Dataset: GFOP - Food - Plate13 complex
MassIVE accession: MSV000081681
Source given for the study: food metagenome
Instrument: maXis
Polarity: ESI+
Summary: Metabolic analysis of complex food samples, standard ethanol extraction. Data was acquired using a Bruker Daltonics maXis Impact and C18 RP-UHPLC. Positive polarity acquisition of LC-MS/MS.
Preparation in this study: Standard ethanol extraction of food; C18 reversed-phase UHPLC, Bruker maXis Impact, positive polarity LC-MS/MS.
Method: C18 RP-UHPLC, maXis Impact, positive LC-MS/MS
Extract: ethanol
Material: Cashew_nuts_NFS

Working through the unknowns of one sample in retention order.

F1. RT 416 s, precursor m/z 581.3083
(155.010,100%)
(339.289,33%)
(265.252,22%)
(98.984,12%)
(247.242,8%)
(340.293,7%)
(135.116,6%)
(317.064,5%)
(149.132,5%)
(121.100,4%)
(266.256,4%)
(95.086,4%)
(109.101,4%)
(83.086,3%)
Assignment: Tentatively the lipid LPI 18:1 (C27H51O12P, [M+H-H2O]+). Estimated probability 0.54.
Assigned peaks: 98.984 H4O4P+ | 121.100 C9H13+ | 135.116 C10H15+ | 149.132 C11H17+ | 155.010 C3H8O5P+ | 247.242 C18H31+ | 265.252 C18H33O+ | 317.064 C9H18O10P+ | 339.289 C21H39O3+

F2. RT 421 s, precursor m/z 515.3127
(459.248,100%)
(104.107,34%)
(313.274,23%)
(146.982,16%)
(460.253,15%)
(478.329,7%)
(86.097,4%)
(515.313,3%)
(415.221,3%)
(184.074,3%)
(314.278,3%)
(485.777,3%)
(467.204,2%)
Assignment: Neutral losses: C4H8 to 459.248. Small ions: 104.107 C5H14NO+. Possible markers: 104.107 (choline).

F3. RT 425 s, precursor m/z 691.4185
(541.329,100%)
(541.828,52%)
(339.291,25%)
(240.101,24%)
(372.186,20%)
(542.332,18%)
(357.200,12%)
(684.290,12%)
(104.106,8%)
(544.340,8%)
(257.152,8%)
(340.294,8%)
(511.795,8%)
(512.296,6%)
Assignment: Best ion formula, uncertain: C40H60NaO8+. This scan alone may not settle the call.

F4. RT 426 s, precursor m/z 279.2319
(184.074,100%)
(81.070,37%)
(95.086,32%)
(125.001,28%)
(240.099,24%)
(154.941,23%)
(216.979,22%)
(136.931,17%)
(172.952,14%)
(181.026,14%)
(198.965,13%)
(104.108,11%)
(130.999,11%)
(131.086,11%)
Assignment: Small ions: 95.086 C7H11+, 81.070 C6H9+.

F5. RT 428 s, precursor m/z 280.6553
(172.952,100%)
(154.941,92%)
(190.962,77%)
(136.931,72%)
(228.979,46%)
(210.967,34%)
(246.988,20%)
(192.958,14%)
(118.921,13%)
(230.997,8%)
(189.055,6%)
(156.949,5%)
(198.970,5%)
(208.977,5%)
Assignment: Likely inorganic or metal-containing ion. Estimated probability 0.80.

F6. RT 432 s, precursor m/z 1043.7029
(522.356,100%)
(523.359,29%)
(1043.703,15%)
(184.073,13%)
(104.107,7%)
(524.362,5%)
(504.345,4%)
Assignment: Composition C52H105N2O14P2+; not identified further. Some main peaks are unassigned, so the spectrum may be mixed.

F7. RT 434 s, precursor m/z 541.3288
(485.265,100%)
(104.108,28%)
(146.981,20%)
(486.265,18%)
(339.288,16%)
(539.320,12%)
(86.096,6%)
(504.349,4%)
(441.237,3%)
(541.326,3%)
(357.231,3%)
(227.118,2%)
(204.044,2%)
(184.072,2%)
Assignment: Neutral losses: C4H8 to 485.265. Small ions: 86.096 C5H12N+.

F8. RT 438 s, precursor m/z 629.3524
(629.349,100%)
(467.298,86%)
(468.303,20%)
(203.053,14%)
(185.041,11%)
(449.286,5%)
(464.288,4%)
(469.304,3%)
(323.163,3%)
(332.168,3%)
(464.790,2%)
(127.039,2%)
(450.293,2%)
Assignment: Tentatively CCCCCCCCC=CCCCCCCCC(=O)OCC1OC(OC2(CO)OC(CO)C(O)C2O)C(O)C(O)C1O or a related isomer (C30H54O12, [M+Na]+). Estimated probability 0.52.
Assigned peaks: 185.041 C6H10NaO5+ | 203.053 C6H12NaO6+ | 449.286 C24H42NaO6+ (loss of C6H12O6) | 467.298 C24H44NaO7+ (loss of C6H10O5) | 629.349 C30H54NaO12+ (precursor)
Possible structures for C30H54O12 [M+Na]+ (probability): CCCCCCCCC=CCCCCCCCC(=O)OCC1OC(CO)(OC2OC(CO)C(O)C(O)C2O)C(O)C1O: 12% | CCCCCCCCC=CCCCCCCCC(=O)OCC1OC(OC2OC(CO)C(O)C(O)C2O)C(O)C(O)C1O: 6% | CCCCCCCCC=CCCCCCCCC(=O)OC1C(O)C(CO)OC1(CO)OC1OC(CO)C(O)C(O)C1O: 6% | CCCCCCCCC=CCCCCCCCC(=O)OCC1OC(OC2(CO)OC(CO)C(O)C2O)C(O)C(O)C1O: 6% | CCCCCCCCC=CCCCCCCCC(=O)OCC1(OC2OC(CO)C(O)C(O)C2O)OC(CO)C(O)C1O: 4% | other: 66%

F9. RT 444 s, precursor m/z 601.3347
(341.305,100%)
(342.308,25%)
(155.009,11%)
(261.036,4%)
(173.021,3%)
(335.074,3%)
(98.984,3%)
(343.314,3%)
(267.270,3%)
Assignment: Likely the lipid LPI 18:0 (C27H53O12P, [M+H]+). Estimated probability 0.78.
Assigned peaks: 155.009 C3H8O5P+ | 261.036 C6H14O9P+ | 341.305 C21H41O3+

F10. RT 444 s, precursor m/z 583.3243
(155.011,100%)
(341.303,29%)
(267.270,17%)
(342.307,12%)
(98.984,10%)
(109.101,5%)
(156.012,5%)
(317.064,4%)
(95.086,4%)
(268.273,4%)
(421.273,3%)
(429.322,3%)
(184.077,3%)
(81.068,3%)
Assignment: Likely the lipid LPI 18:0 (C27H53O12P, [M+H-H2O]+). Estimated probability 0.78.
Assigned peaks: 95.086 C7H11+ | 98.984 H4O4P+ | 109.101 C8H13+ | 155.011 C3H8O5P+ | 341.303 C21H41O3+

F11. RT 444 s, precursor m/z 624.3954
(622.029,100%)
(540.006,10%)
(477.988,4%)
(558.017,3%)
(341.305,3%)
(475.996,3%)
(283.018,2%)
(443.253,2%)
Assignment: Composition C30H58NO12+; not identified further. This ion alone may not settle the call. Some main peaks are unassigned, so the spectrum may be mixed.

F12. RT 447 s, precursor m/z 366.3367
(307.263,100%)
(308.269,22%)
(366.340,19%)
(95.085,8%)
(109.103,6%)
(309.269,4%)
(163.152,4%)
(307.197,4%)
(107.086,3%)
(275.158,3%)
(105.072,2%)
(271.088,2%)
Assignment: Neutral losses: C3H9N to 307.263. Small ions: 95.085 C7H11+. Tentative formulas, best first: C23H44NO2+ (score 0.48, explains 40%).

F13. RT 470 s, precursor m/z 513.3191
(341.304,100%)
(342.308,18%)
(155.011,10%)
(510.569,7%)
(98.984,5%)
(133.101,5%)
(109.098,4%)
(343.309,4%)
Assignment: Likely the lipid LPG 18:0 (C24H49O9P, [M+H]+). Estimated probability 0.73.
Assigned peaks: 98.984 H4O4P+ | 133.101 C10H13+ | 341.304 C21H41O3+ (loss of C3H9O6P)

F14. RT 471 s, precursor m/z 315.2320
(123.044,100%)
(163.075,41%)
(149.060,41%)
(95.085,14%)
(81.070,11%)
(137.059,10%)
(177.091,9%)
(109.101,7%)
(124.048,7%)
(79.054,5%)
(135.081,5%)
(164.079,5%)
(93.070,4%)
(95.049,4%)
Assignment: Tentatively 5-(8,11,14-pentadecatrienyl)resorcinol, C=CCC=CCC=CCCCCCCCc1cc(O)cc(O)c1 or a related isomer (C21H30O2, [M+H]+). Likely class: Phenols. Estimated probability 0.57.
Assigned peaks: 79.054 C6H7+ | 81.070 C6H9+ | 93.070 C7H9+ | 95.049 C6H7O+ | 95.085 C7H11+ | 109.101 C8H13+ | 123.044 C7H7O2+ (loss of C14H24) | 135.081 C9H11O+ (loss of C12H20O) | 137.059 C8H9O2+ (loss of C13H22) | 149.060 C9H9O2+ (loss of C12H22) | 163.075 C10H11O2+ (loss of C11H20) | 177.091 C11H13O2+ (loss of C10H18)
Possible structures for C21H30O2 [M+H]+ (probability): 5-(8,11,14-pentadecatrienyl)resorcinol, C=CCC=CCC=CCCCCCCCc1cc(O)cc(O)c1: 57% | other: 43%

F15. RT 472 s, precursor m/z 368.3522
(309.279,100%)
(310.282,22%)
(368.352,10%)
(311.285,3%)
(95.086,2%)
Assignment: C23H46NO2+; most likely C23H46NO2 as [M]+. No structure assigned. Estimated probability 0.83.
Assigned peaks: 309.279 C20H37O2+ (loss of C3H9N) | 368.352 C23H46NO2+ (precursor)

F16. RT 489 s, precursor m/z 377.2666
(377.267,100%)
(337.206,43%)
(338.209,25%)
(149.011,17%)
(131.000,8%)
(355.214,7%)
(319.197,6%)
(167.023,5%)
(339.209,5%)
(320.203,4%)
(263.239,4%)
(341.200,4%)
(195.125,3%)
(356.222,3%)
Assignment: Composition C21H38NaO4+; not identified further. This ion alone may not settle the call.

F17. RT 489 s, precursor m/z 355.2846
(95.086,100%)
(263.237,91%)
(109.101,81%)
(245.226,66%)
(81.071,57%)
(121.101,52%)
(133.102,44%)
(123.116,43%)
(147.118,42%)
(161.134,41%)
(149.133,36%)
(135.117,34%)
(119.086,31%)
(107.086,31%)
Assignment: C21H39O4+; most likely C21H38O4 as [M+H]+. No structure assigned. Estimated probability 0.95.
Assigned peaks: 81.071 C6H9+ | 95.086 C7H11+ | 107.086 C8H11+ | 109.101 C8H13+ | 121.101 C9H13+ | 123.116 C9H15+ | 135.117 C10H15+ | 149.133 C11H17+ | 245.226 C18H29+ (loss of C3H10O4) | 263.237 C18H31O+ (loss of C3H8O3)

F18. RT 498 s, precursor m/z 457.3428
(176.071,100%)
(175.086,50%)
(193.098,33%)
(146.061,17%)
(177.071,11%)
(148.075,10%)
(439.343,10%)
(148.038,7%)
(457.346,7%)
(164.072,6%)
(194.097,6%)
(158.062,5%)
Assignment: C28H45N2O3+; most likely C28H44N2O3 as [M+H]+. No structure assigned. Estimated probability 0.88.
Assigned peaks: 148.075 C9H10NO+ | 175.086 C10H11N2O+ | 176.071 C10H10NO2+ | 457.346 C28H45N2O3+ (precursor)
Possible structures for C28H44N2O3 [M+H]+ (probability): CCCCCCCCC=CCCCCCCCC(=O)NC(O)Cc1c[nH]c2ccc(O)cc12: 11% | other: 89%

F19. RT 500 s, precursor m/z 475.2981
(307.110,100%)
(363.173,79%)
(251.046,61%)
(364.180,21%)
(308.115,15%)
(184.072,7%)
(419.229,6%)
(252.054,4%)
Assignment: C28H44O4P+; most likely C28H43O4P as [M+H]+. No structure assigned.

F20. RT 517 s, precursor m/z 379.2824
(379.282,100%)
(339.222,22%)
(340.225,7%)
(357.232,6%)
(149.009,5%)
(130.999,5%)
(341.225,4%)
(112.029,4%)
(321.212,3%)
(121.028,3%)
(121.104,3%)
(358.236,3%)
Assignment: Composition C21H40NaO4+; not identified further. This ion alone may not settle the call.

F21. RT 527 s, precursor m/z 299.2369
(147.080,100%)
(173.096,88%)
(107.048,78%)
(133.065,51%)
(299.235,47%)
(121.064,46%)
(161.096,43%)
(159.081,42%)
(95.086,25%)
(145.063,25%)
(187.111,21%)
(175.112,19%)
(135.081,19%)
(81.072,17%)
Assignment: C21H31O+; most likely C21H30O as [M+H]+. No structure assigned. Estimated probability 0.89.
Assigned peaks: 95.086 C7H11+ | 107.048 C7H7O+ (loss of C14H24) | 121.064 C8H9O+ (loss of C13H22) | 133.065 C9H9O+ (loss of C12H22) | 135.081 C9H11O+ (loss of C12H20) | 147.080 C10H11O+ (loss of C11H20) | 159.081 C11H11O+ (loss of C10H20) | 161.096 C11H13O+ (loss of C10H18) | 173.096 C12H13O+ (loss of C9H18) | 175.112 C12H15O+ (loss of C9H16) | 187.111 C13H15O+ (loss of C8H16) | 299.235 C21H31O+ (precursor)
Possible structures for C21H30O [M+H]+ (probability): CC1(C)CCCC2(C)C1CCC1(C)c3ccc(O)cc3CC12: 4% | CCC1CCC2C3C(C)Cc4cc(O)ccc4C3CCC12C: 3% | CC(C)=CCCC(C)=CCCC1(C)CCc2ccccc2O1: 3% | other: 90%

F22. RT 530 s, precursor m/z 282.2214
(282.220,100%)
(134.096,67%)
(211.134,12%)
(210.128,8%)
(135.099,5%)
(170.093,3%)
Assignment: [M+H]+ of C20H27N; best candidate, uncertain: N-phenyl-4-(2,4,4-trimethylpentan-2-yl)aniline, CC(C)(C)CC(C)(C)c1ccc(Nc2ccccc2)cc1. Likely class: Benzene and substituted derivatives. Estimated probability 0.58.
Assigned peaks: 134.096 C9H12N+ (loss of C11H16) | 210.128 C15H16N+ (loss of C5H12) | 211.134 C15H17N+• | 282.220 C20H28N+ (precursor)
Possible structures for C20H27N [M+H]+ (probability): N-phenyl-4-(2,4,4-trimethylpentan-2-yl)aniline, CC(C)(C)CC(C)(C)c1ccc(Nc2ccccc2)cc1: 58% | DBDPA, CC(C)(C)c1ccc(Nc2ccc(C(C)(C)C)cc2)cc1: 10% | 4-(2-methylheptan-2-yl)-N-phenylaniline, CCCCCC(C)(C)c1ccc(Nc2ccccc2)cc1: 6% | other: 26%

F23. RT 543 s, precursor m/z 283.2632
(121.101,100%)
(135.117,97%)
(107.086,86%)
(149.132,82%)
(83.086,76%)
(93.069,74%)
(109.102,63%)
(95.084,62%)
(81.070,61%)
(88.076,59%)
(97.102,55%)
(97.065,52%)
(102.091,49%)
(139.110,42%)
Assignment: C18H35O2+; most likely C18H34O2 as [M+H]+. No structure assigned. Estimated probability 0.84.
Assigned peaks: 81.070 C6H9+ | 83.086 C6H11+ | 93.069 C7H9+ (loss of C11H26O2) | 95.084 C7H11+ (loss of C11H24O2) | 97.065 C6H9O+ (loss of C12H26O) | 97.102 C7H13+ (loss of C11H22O2) | 107.086 C8H11+ (loss of C10H24O2) | 109.102 C8H13+ (loss of C10H22O2) | 121.101 C9H13+ (loss of C9H22O2) | 135.117 C10H15+ (loss of C8H20O2) | 149.132 C11H17+ (loss of C7H18O2)

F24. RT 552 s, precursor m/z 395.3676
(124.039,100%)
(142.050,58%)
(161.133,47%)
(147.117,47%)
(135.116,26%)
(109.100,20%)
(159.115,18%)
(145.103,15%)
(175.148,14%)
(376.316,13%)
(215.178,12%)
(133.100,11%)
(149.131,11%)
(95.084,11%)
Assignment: Small ions: 161.133 C12H17+, 142.050 C6H8NO3+, 124.039 C6H6NO2+.

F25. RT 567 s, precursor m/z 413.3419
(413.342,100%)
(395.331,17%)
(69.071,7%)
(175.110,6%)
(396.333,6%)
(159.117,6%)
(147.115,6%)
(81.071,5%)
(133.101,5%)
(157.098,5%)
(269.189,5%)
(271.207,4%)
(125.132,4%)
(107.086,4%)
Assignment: Neutral losses: H2O to 395.331. Small ions: 159.117 C12H15+, 133.101 C10H13+, 125.132 C9H17+.

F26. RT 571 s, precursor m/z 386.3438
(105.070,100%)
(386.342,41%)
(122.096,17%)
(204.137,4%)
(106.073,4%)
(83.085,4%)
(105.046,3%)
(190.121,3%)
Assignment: Tentatively the lipid FA 18:1 amide of phenethylamine (C26H43NO, [M+H]+). Estimated probability 0.52.
Assigned peaks: 83.085 C6H11+ | 105.070 C8H9+ | 122.096 C8H12N+ | 386.342 C26H44NO+ (precursor)

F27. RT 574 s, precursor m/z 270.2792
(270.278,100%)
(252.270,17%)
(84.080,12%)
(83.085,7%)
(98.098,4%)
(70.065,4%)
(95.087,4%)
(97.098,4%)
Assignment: Composition C17H36NO+; not identified further. This scan alone may not settle the call.

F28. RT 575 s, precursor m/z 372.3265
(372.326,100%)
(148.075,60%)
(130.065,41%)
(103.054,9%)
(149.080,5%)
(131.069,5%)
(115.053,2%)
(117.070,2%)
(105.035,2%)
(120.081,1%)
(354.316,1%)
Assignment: C25H42NO+; most likely C25H41NO as [M+H]+. No structure assigned. Estimated probability 0.82.
Assigned peaks: 103.054 C8H7+ | 130.065 C9H8N+ | 148.075 C9H10NO+ | 372.326 C25H42NO+ (precursor)
Possible structures for C25H41NO [M+H]+ (probability): N-hexadecyl-3-phenylprop-2-enamide, CCCCCCCCCCCCCCCCNC(=O)C=Cc1ccccc1: 21% | CCCCCCCCCCCCCCCC[N+]([O-])=CC=Cc1ccccc1 (in silico): 15% | other: 64%

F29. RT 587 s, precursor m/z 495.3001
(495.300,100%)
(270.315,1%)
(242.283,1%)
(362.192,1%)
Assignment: Composition C29H45NaO3P+; not identified further. This ion alone may not settle the call.
